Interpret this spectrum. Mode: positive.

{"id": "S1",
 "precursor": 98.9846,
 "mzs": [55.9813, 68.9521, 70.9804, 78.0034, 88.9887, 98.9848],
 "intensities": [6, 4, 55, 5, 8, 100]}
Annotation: Reads as inorganic or metal-containing ion. (p = 0.80). tR 18.2 min.

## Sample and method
Acquired on: 6545 Q-TOF LC/MS
Sample metadata: run type: pooled QC
Title: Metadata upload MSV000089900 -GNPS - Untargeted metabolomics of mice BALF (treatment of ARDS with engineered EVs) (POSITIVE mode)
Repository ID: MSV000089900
